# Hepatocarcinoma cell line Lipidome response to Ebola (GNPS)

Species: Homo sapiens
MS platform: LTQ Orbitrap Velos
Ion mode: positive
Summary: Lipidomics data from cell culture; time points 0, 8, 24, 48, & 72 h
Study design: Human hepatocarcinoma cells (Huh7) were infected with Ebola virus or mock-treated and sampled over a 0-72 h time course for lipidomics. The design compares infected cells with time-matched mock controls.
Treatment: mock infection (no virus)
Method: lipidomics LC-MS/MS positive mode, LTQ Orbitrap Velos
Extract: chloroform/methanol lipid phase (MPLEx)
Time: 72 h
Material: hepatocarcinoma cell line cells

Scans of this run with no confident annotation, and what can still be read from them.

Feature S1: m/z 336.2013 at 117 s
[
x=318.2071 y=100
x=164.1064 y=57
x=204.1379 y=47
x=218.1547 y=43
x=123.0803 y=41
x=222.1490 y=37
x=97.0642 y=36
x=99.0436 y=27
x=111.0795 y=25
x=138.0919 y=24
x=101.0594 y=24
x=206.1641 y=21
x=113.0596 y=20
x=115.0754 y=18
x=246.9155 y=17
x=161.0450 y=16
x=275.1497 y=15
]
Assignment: Best ion formula, uncertain: C15H30NO7+. This ion alone may not settle the call.

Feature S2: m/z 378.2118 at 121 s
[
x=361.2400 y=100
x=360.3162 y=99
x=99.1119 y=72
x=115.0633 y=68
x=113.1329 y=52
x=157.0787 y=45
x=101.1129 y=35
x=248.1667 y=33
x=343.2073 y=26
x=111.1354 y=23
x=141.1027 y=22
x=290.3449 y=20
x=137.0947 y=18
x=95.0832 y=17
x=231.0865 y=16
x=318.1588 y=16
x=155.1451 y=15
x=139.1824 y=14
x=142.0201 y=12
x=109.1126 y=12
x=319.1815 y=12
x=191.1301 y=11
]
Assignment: Low-mass fragments fit 141.1027 C7H13N2O+, 113.1329 C8H17+.

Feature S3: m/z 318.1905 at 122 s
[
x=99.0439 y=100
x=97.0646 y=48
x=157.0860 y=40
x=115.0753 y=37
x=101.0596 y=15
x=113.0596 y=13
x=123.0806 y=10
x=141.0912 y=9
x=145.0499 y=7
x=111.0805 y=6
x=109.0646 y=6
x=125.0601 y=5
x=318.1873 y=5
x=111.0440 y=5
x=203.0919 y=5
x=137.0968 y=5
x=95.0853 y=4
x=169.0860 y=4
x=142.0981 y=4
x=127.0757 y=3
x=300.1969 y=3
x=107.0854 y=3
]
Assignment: Main product ions: 157.0860 C8H13O3+, 99.0439 C5H7O2+, 97.0646 C6H9O+. Likely formula C15H24O6 ([M+NH4]+, ion C15H28NO6+).
Chance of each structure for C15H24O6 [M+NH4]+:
- CC=COC1C(C2COC(C)(C)O2)OC2OC(C)(C)OC21 (0.11)
- none of these (0.89)

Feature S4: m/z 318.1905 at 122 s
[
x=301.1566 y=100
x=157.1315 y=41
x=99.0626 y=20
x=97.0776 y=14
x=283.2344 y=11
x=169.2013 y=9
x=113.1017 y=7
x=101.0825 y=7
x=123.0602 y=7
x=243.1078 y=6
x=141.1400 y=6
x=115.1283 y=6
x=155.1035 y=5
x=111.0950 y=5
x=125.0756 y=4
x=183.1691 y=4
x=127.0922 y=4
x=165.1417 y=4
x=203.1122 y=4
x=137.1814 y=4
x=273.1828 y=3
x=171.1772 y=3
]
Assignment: Composition C15H28NO6+; not identified further. A better scan would help confirm this. Much of the strong signal is not assigned to this ion.

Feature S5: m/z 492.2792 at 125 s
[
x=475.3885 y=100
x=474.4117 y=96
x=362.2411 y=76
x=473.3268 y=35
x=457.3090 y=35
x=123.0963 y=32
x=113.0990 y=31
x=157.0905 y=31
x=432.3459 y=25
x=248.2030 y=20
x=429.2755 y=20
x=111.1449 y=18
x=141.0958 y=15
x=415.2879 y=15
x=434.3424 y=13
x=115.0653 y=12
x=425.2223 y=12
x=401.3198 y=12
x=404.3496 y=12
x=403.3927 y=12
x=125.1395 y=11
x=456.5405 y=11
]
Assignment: Composition C23H42NO10+; not identified further. A better scan would help confirm this. Much of the strong signal is not assigned to this ion.

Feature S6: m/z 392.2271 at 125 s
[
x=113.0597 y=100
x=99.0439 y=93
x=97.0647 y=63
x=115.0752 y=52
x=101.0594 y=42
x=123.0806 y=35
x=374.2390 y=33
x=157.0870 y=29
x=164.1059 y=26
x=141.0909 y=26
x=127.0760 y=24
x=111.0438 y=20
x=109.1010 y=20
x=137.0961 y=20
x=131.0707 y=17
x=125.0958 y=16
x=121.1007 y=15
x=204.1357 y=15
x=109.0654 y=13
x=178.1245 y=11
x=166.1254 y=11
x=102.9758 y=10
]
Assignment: Peaks explained: 113.0597 C6H9O2+, 99.0439 C5H7O2+. Best ion formula, uncertain: C18H34NO8+.

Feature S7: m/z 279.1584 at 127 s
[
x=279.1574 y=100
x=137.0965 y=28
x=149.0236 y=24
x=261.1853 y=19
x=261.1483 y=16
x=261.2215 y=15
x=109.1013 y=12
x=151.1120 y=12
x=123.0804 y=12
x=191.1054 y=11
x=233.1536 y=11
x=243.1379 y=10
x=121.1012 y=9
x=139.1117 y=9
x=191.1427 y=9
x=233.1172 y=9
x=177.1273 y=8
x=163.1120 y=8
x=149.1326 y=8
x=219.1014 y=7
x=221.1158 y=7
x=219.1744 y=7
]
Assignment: Peaks explained: 261.1483 C16H21O3+, 149.0236 C8H5O3+, 137.0965 C9H13O+. Likely formula C16H22O4 ([M+H]+, ion C16H23O4+).
Chance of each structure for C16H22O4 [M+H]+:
- Dibutyl phthalate, CCCCOC(=O)c1ccccc1C(=O)OCCCC (0.10)
- none of these (0.90)

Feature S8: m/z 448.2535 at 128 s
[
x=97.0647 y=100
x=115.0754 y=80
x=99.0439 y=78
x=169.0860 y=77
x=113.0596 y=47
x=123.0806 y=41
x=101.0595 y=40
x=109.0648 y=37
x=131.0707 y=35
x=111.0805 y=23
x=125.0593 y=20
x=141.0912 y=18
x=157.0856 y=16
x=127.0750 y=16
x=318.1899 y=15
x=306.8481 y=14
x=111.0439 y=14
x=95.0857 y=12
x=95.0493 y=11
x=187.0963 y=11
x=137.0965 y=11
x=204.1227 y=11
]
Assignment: Best ion formula, uncertain: C21H38NO9+.

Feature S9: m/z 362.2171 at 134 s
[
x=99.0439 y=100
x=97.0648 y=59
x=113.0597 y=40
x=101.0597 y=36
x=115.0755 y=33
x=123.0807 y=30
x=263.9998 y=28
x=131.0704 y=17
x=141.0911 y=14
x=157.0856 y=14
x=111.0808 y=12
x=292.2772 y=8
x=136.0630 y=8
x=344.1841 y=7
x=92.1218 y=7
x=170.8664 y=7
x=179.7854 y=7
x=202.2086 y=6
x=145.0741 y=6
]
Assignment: Fragments: 123.0807 C8H11O+, 115.0755 C6H11O2+, 113.0597 C6H9O2+, 101.0597 C5H9O2+, 99.0439 C5H7O2+, 97.0648 C6H9O+. Likely formula C17H28O7 ([M+NH4]+, ion C17H32NO7+).

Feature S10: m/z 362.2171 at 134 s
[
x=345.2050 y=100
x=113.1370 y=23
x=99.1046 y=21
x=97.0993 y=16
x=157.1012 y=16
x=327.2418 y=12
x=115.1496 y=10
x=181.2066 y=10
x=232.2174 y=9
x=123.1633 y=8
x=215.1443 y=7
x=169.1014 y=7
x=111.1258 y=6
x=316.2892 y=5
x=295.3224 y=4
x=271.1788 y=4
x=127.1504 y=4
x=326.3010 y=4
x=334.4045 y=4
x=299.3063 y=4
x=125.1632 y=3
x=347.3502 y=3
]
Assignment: Composition C17H32NO7+; not identified further. A better scan would help confirm this. Much of the strong signal is not assigned to this ion.

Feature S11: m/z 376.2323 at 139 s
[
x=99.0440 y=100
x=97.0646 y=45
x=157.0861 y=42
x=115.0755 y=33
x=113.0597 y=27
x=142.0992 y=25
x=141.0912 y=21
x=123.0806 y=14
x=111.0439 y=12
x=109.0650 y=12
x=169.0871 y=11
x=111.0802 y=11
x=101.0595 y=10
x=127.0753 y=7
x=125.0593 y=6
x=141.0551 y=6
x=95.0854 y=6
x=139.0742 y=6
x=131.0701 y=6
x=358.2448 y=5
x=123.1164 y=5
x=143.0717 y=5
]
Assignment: Ranked ion formulas (unconfirmed): C18H34NO7+ 0.83. Under C18H34NO7+: assigned ions: 157.0861 C8H13O3+, 99.0440 C5H7O2+, 97.0646 C6H9O+.

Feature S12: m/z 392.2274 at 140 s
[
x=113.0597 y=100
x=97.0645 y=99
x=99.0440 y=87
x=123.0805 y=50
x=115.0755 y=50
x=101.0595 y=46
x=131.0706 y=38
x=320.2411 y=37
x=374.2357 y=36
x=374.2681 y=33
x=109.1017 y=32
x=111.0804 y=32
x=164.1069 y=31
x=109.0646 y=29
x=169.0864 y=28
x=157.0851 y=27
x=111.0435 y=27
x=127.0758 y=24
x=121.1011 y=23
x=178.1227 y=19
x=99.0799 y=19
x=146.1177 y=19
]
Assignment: Fragments: 113.0597 C6H9O2+, 99.0440 C5H7O2+, 97.0645 C6H9O+. Best ion formula, uncertain: C18H34NO8+.

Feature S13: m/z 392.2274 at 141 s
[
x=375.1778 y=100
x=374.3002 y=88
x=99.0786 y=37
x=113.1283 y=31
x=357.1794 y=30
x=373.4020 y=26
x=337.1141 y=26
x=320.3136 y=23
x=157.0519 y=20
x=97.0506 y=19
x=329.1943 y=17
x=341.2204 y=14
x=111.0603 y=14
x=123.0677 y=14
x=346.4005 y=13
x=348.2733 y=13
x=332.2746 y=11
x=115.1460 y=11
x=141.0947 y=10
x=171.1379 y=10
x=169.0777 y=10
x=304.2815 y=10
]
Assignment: Low-mass fragments fit 171.1379 C10H19O2+, 97.0506 C3H5N4+.

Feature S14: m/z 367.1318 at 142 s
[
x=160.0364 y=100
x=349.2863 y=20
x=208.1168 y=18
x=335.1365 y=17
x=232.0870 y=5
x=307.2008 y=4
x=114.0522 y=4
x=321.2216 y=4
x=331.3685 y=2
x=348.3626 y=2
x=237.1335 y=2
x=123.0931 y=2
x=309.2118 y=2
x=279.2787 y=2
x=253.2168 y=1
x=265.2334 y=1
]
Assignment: Tentatively COC(=O)C(NC(=O)Cc1ccccc1)C1NC(C(=O)O)C(C)(C)S1 (C17H22N2O5S, [M+H]+). A better scan would help confirm this.
Chance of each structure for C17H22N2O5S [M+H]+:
- COC(=O)C(NC(=O)Cc1ccccc1)C1NC(C(=O)O)C(C)(C)S1 (0.67)
- none of these (0.33)

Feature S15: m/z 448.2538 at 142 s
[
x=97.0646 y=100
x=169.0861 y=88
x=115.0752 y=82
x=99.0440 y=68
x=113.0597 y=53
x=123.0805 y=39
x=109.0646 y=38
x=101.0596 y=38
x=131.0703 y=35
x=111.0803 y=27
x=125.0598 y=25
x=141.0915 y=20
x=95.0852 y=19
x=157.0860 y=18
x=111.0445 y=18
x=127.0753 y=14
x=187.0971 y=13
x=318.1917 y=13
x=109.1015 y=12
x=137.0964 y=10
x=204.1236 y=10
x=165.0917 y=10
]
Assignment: Main product ions: 169.0861 C9H13O3+, 115.0752 C6H11O2+, 99.0440 C5H7O2+, 97.0646 C6H9O+. Best ion formula, uncertain: C21H38NO9+.
